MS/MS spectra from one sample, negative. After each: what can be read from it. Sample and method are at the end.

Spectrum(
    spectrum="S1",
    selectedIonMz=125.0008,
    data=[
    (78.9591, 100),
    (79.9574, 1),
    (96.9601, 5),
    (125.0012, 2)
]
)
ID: Likely formula C2H7O4P ([M-H]-, ion C2H6O4P-). Retention 0.5 min. Energy setting: 60.
Annotated peaks: m/z 78.9591 O3P-; m/z 125.0012 C2H6O4P- precursor
Structure candidates for C2H7O4P [M-H]-, most likely first: Ethyl dihydrogen phosphate, CCOP(=O)(O)O (0.16); O=P(O)(O)CCO (0.11); Dimethyl phosphate, COP(=O)(O)OC (0.07); CC(O)=P(O)(O)O (0.05); something else (0.61)

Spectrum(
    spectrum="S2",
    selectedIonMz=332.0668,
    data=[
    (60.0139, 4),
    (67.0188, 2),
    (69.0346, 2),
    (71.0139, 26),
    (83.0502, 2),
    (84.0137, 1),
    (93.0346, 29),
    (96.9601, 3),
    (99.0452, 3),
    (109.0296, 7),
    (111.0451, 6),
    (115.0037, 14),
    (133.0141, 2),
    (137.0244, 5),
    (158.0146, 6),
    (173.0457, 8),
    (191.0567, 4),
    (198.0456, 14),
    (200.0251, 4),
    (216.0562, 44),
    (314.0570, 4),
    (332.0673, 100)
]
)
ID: Mass differences fit C5H8O4 to 200.0251. By mass alone: 173.0457 C7H9O5-, 115.0037 C4H3O4-, 111.0451 C6H7O2-, 109.0296 C6H5O2-, 99.0452 C5H7O2-, 93.0346 C6H5O-, 71.0139 C3H3O2-, 69.0346 C4H5O-, 67.0188 C4H3O-. Ranked ion formulas (unconfirmed): C9H20NO8P2- (97% of fragment height). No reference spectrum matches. Retention 0.5 min. Energy setting: 60.

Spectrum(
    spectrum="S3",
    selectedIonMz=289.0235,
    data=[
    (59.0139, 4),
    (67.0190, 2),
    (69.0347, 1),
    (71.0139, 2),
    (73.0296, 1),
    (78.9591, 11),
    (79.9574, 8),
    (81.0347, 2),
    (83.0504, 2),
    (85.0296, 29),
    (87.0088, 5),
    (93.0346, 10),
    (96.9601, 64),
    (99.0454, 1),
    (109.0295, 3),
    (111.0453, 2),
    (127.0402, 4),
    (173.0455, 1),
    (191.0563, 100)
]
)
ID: Ranked ion formulas (unconfirmed): C7H13O10S- (91% of fragment height). If right, neutral C7H14O10S, [M-H]-. Assuming C7H13O10S-: assigned ions: 191.0563 C7H11O6-, 127.0402 C6H7O3-, 96.9601 HO4S-, 93.0346 C6H5O-, 87.0088 C3H3O3-, 85.0296 C4H5O2-, 59.0139 C2H3O2-. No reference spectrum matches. The spectrum may be mixed. Retention 0.5 min. Energy setting: 60.

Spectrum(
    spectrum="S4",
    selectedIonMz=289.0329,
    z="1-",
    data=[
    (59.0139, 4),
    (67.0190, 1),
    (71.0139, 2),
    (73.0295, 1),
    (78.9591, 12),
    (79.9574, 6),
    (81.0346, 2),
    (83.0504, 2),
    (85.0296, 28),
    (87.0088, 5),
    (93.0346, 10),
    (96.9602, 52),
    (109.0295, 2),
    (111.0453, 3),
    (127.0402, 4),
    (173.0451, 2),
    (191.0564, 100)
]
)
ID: Likely formula C7H15O10P ([M-H]-, ion C7H14O10P-). Retention 0.5 min. Energy setting: 60.
Annotated peaks: m/z 59.0139 C2H3O2-; m/z 78.9591 O3P-; m/z 85.0296 C4H5O2-; m/z 87.0088 C3H3O3-; m/z 93.0346 C6H5O-; m/z 191.0564 C7H11O6-
Structure candidates for C7H15O10P [M-H]-, most likely first: O=C(O)C(O)CC(O)C(O)C(O)COP(=O)(O)O (in silico) (0.07); CC(O)(C(=O)O)C(O)C(O)C(O)COP(=O)(O)O (in silico) (0.05); something else (0.88)

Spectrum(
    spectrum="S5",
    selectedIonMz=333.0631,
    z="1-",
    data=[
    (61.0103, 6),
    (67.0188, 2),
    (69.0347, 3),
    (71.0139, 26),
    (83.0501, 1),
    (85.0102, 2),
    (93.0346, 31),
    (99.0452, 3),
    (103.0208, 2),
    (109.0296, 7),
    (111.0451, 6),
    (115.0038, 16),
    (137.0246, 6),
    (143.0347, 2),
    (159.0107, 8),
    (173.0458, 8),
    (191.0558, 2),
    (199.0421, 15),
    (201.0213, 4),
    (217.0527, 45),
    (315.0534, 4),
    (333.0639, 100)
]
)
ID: By mass alone: 115.0038 C4H3O4-, 111.0451 C6H7O2-, 109.0296 C6H5O2-, 99.0452 C5H7O2-, 93.0346 C6H5O-, 71.0139 C3H3O2-, 69.0347 C4H5O-. No confident formula. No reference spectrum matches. Retention 0.5 min. Energy setting: 60.

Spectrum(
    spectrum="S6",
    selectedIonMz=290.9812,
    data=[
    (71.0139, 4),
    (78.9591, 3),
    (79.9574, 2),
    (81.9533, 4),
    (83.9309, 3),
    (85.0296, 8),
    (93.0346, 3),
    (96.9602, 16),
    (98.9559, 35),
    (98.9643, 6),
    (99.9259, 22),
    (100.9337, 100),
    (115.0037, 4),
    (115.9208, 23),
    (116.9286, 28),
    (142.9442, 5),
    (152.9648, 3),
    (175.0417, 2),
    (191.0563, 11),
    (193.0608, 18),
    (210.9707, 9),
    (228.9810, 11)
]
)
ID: Likely inorganic or metal-containing ion. Retention 0.6 min. Energy setting: 60.

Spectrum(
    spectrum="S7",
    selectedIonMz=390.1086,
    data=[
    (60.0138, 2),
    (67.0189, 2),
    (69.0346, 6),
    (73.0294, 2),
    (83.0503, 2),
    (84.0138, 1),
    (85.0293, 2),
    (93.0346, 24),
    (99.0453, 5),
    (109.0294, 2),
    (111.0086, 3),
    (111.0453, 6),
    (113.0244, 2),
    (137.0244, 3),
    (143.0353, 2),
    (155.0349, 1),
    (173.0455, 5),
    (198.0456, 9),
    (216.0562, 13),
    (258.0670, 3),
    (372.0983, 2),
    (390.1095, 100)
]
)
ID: Mass differences fit C5H8O4 to 258.0670. By mass alone: 173.0455 C7H9O5-, 155.0349 C7H7O4-, 143.0353 C6H7O4-, 113.0244 C5H5O3-, 111.0453 C6H7O2-, 111.0086 C5H3O3-, 109.0294 C6H5O2-, 99.0453 C5H7O2-, 93.0346 C6H5O-, 85.0293 C4H5O2-, 83.0503 C5H7O-, 73.0294 C3H5O2-, 69.0346 C4H5O-, 67.0189 C4H3O-. Ranked ion formulas (unconfirmed): C12H26NO9P2- (100% of fragment height). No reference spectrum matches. Retention 0.5 min. Energy setting: 60.

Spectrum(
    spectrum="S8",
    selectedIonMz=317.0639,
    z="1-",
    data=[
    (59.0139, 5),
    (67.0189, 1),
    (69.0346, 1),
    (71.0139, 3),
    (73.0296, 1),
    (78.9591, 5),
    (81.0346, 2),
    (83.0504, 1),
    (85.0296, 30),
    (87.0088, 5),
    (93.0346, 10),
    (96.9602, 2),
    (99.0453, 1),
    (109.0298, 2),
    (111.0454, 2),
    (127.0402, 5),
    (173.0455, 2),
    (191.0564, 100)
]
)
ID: Ranked ion formulas (unconfirmed): C9H18O10P- (97% of fragment height). If right, neutral C9H19O10P, [M-H]-. Assuming C9H18O10P-: fragments: 191.0564 C7H11O6-, 127.0402 C6H7O3-, 93.0346 C6H5O-, 87.0088 C3H3O3-, 85.0296 C4H5O2-, 78.9591 O3P-, 59.0139 C2H3O2-. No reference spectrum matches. Retention 0.5 min. Energy setting: 60.

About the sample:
Organism: Quercus ilex
MS platform: Thermo Q Exactive Orbitrap
Run details: treatment: combined stress (P. cinnamomi inoculation plus drought); material: leaf; time: day 12; method: negative mode; chromatography: Reversed phase; ACQUITY UPLC BEH C18 (100 x 2.1mm,1.7um)
Project: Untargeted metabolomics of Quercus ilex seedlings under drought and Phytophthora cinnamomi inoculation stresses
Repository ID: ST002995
